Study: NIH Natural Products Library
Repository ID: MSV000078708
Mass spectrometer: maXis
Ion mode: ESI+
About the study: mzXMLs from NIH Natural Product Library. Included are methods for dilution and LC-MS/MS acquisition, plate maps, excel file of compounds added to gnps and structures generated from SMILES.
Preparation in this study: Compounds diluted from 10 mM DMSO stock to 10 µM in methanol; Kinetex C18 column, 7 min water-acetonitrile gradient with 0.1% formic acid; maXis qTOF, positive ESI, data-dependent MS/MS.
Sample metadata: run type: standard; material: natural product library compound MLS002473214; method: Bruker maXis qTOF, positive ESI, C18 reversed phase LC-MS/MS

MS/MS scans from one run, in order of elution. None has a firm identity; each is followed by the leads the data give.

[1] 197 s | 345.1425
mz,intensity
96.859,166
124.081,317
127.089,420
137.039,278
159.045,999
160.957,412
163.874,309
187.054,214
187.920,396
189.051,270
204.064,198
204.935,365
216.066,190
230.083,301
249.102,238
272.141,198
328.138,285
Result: Tentatively Cc1cc(=O)oc2cc(OCC(=O)N3CCC(C(N)=O)CC3)ccc12 or a related isomer (C18H20N2O5, [M+H]+). This scan alone may not settle the call. Confidence 0.69.
Chance of each structure for C18H20N2O5 [M+H]+: 0.35 Cc1cc(=O)oc2cc(OCC(=O)N3CCC(C(N)=O)CC3)ccc12; 0.06 Cc1cc(=O)oc2cc(OCC(=O)N3CCCCC3C(N)=O)ccc12; 0.59 none of these
Peak assignments: 249.102 C16H13N2O+; 230.083 C13H12NO3+; 216.066 C12H10NO3+; 204.064 C11H10NO3+; 189.051 C6H9N2O5+; 159.045 C10H7O2+; 127.089 C6H11N2O+

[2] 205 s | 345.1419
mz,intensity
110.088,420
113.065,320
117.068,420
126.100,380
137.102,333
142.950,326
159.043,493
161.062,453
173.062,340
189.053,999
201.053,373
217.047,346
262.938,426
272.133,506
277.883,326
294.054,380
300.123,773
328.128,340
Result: [M+H]+ of C18H20N2O5; probably Cc1cc(=O)oc2cc(OCC(=O)N3CCC(C(N)=O)CC3)ccc12 or a near isomer. Confidence 0.75.
Chance of each structure for C18H20N2O5 [M+H]+: 0.43 Cc1cc(=O)oc2cc(OCC(=O)N3CCC(C(N)=O)CC3)ccc12; 0.08 Cc1cc(=O)oc2cc(OCC(=O)N3CCCCC3C(N)=O)ccc12; 0.49 none of these
Peak assignments: 300.123 C17H18NO4+; 201.053 C7H9N2O5+; 173.062 C11H9O2+; 161.062 C10H9O2+; 159.043 C10H7O2+

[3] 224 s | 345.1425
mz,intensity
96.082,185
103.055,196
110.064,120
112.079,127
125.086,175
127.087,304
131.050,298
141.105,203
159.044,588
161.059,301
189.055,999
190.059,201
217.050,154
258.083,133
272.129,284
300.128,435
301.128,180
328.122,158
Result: [M+H]+ of C18H20N2O5; probably Cc1cc(=O)oc2cc(OCC(=O)N3CCC(C(N)=O)CC3)ccc12 or a near isomer. Confidence 0.87.
Chance of each structure for C18H20N2O5 [M+H]+: 0.48 Cc1cc(=O)oc2cc(OCC(=O)N3CCC(C(N)=O)CC3)ccc12; 0.52 none of these
Peak assignments: 328.122 C18H18NO5+; 272.129 C16H18NO3+; 217.050 C12H9O4+; 189.055 C11H9O3+; 161.059 C10H9O2+; 159.044 C10H7O2+; 131.050 C9H7O+; 127.087 C6H11N2O+; 103.055 C8H7+; 96.082 C6H10N+

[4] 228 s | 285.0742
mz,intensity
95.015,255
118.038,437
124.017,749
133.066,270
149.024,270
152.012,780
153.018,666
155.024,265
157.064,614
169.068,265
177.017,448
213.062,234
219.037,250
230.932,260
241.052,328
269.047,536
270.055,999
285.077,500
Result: Likely formula C16H12O5 ([M+H]+, ion C16H13O5+). Confidence 0.83.
Chance of each structure for C16H12O5 [M+H]+: 0.30 biochanin A, COc1ccc(-c2coc3cc(O)cc(O)c3c2=O)cc1; 0.11 Thevetiaflavone, COc1cc(O)cc2oc(-c3ccc(O)cc3)cc(=O)c12; 0.59 none of these
Peak assignments: 285.077 C16H13O5+ precursor; 269.047 C15H9O5+; 241.052 C14H9O4+; 177.017 C9H5O4+; 157.064 C11H9O+; 153.018 C7H5O4+; 149.024 C8H5O3+; 133.066 C9H9O+; 95.015 C5H3O2+

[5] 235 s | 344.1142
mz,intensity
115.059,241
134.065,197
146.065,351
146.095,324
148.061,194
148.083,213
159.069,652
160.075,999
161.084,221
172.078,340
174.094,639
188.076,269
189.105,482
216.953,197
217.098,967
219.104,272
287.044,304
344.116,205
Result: [M+H]+ of C18H18ClN3O2; probably O=C(Nc1cccc(Cl)c1)N1CC2CC(C1)c1cccc(=O)n1C2 or a near isomer.

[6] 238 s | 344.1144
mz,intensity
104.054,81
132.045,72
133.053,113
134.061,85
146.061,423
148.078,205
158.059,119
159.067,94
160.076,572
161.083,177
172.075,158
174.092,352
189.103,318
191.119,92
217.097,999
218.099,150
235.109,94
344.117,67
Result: Tentatively O=C(Nc1ccc(Cl)cc1)N1CC2CC(C1)c1cccc(=O)n1C2 or a related isomer (C18H18ClN3O2, [M+H]+). Confidence 0.52.
Chance of each structure for C18H18ClN3O2 [M+H]+: 0.18 O=C(Nc1ccc(Cl)cc1)N1CC2CC(C1)c1cccc(=O)n1C2; 0.11 O=C(Nc1cccc(Cl)c1)N1CC2CC(C1)c1cccc(=O)n1C2; 0.04 O=C(Nc1ccccc1Cl)N1CC2CC(C1)c1cccc(=O)n1C2; 0.67 none of these
Peak assignments: 344.117 C18H19ClN3O2+ precursor; 217.097 C12H13N2O2+; 191.119 C11H15N2O+; 174.092 C11H12NO+; 172.075 C11H10NO+; 160.076 C10H10NO+; 146.061 C9H8NO+; 134.061 C8H8NO+; 133.053 C5H10ClN2+; 132.045 C8H6NO+

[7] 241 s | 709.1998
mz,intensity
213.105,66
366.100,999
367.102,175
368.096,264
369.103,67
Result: Likely formula C18H18ClN3O2 ([2M+Na]+, ion C36H36Cl2N6NaO4+). This ion alone may not settle the call. Confidence 0.80.

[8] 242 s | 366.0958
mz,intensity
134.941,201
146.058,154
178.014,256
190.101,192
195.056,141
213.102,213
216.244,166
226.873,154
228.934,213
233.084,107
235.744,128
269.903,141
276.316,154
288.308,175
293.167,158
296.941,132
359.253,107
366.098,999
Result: The ion is C18H18ClN3NaO2+. This ion alone may not settle the call.

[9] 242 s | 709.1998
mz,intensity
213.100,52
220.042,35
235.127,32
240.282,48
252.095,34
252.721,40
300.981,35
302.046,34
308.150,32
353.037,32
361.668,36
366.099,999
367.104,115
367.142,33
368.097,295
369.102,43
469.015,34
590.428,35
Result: Tentatively O=C(Nc1ccc(Cl)cc1)N1CC2CC(C1)c1cccc(=O)n1C2 or a related isomer (C18H18ClN3O2, [2M+Na]+). This ion alone may not settle the call. Confidence 0.51.

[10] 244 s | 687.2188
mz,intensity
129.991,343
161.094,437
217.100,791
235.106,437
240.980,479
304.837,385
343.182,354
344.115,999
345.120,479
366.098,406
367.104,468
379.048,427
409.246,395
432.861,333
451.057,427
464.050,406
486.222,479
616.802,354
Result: The ion at 344.115 would be the monomer if this is a proton-bound dimer. Formula candidates: C24H39N4O19+ (score 0.13, explains 82%). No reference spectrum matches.

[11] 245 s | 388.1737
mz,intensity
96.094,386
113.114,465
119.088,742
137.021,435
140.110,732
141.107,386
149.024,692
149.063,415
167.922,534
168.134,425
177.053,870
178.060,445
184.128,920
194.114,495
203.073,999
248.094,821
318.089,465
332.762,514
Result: Tentatively Cc1cc(=O)oc2cc(OC(C)C(=O)NCC3CCC(C(=O)O)CC3)ccc12 or a related isomer (C21H25NO6, [M+H]+). Much of the strong signal is not assigned to this ion.

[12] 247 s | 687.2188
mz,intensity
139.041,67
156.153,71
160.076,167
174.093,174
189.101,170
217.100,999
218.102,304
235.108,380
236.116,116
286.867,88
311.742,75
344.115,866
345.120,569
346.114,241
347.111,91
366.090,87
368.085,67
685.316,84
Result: The ion at 344.115 would be the monomer if this is a proton-bound dimer. Formula candidates: C24H39N4O19+ (score 0.13, explains 87%). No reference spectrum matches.

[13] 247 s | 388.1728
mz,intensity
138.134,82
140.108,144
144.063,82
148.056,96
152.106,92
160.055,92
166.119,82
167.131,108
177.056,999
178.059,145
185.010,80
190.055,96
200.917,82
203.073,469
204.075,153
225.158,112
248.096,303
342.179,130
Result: Likely Cc1cc(=O)oc2cc(OC(C)C(=O)NCC3CCC(C(=O)O)CC3)ccc12 (C21H25NO6, [M+H]+). Confidence 0.82.
Chance of each structure for C21H25NO6 [M+H]+: 0.82 Cc1cc(=O)oc2cc(OC(C)C(=O)NCC3CCC(C(=O)O)CC3)ccc12; 0.18 none of these
Peak assignments: 185.010 C7H5O6+; 177.056 C10H9O3+ (*Oc1ccc2c(C)cc(=O)oc2c1); 152.106 C9H14NO+; 140.108 C8H14NO+

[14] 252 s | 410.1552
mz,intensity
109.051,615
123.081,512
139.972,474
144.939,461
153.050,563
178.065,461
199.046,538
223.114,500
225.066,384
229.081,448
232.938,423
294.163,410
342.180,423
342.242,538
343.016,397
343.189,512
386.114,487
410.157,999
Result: The ion is C21H25NNaO6+. This ion alone may not settle the call.

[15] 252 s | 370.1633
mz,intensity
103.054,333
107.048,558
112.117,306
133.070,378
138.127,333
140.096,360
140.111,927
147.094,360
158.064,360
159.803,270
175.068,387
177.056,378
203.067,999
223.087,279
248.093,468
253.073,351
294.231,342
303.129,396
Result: Best ion formula, uncertain: C21H24NO5+. Much of the strong signal is not assigned to this ion.

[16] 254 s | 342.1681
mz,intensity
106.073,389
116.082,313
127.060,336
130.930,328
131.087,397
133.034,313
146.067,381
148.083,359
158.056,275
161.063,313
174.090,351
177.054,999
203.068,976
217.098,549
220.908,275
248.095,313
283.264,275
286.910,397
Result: Best ion formula, uncertain: C20H24NO4+. Possibly formed in the source. Much of the strong signal is not assigned to this ion.

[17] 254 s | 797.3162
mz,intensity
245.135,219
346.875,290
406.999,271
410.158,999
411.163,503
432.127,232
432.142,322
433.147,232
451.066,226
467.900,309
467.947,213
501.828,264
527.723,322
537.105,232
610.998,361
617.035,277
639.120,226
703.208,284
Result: The ion is C42H50N2NaO12+. This ion alone may not settle the call. Much of the strong signal is not assigned to this ion.

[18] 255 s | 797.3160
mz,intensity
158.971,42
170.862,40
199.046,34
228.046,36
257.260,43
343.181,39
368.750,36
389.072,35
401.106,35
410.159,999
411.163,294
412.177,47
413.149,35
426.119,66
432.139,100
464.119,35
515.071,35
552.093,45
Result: Tentatively Cc1cc(=O)oc2cc(OC(C)C(=O)NCC3CCC(C(=O)O)CC3)ccc12 or a related isomer (C21H25NO6, [2M+Na]+). This ion alone may not settle the call. Confidence 0.51.
Peak assignments: 552.093 C28H19NNaO10+; 257.260 C15H33N2O+

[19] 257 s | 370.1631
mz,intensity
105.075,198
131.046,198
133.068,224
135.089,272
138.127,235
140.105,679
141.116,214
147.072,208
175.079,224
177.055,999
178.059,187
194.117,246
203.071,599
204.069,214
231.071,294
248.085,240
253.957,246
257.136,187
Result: The ion is C21H24NO5+.

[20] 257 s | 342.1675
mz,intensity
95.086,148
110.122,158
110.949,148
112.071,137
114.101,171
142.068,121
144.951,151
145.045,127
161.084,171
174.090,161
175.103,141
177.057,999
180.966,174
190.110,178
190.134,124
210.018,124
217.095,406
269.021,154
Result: Best ion formula, uncertain: C20H24NO4+. Possibly formed in the source. Much of the strong signal is not assigned to this ion.

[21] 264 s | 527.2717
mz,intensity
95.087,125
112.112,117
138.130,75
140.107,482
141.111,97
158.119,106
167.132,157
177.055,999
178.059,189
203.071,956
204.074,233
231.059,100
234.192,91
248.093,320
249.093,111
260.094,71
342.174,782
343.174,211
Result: Small ions: 112.112 C7H14N+, 95.087 C7H11+. Formula candidates: C29H39N2O7+ (score 0.29, explains 90%); C26H43N2O7S+ (score 0.10, explains 94%). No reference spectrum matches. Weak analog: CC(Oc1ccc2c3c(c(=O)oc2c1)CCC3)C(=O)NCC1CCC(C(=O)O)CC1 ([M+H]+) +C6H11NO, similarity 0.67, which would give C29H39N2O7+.

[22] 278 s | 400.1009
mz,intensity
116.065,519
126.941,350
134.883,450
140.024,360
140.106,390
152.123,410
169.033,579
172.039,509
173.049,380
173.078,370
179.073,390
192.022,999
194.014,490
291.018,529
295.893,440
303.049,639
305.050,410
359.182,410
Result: [M+Na]+ of C18H20ClN3O4; probably CC(NC(=O)c1cc2cc(Cl)ccc2n1C)C(=O)N1CCCC1C(=O)O or a near isomer. This ion alone may not settle the call. Confidence 0.79.
Peak assignments: 305.050 C18H10ClN2O+; 303.049 C13H13ClN2NaO3+; 179.073 C10H11O3+; 173.078 C6H14NaO4+; 173.049 C7H10ClN2O+

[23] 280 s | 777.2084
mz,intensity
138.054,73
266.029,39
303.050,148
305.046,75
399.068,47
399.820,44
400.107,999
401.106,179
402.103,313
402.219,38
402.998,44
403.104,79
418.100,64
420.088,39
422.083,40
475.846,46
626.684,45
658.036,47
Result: Tentatively CC(NC(=O)c1cc2cc(Cl)ccc2n1C)C(=O)N1CCCC1C(=O)O or a related isomer (C18H20ClN3O4, [2M+Na]+). This ion alone may not settle the call. Confidence 0.68.

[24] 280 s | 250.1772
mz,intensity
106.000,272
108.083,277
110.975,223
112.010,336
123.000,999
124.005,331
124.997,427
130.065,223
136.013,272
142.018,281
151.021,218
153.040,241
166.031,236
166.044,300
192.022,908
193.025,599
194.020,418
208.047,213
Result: Best ion formula, uncertain: C13H25NNaO2+. This ion alone may not settle the call. Much of the strong signal is not assigned to this ion.

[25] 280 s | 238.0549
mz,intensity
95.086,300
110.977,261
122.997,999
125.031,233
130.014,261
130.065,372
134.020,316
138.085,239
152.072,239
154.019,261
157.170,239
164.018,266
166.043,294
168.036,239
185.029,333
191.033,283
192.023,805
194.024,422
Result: Small ions: 95.086 C7H11+. Formula: undetermined. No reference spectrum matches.
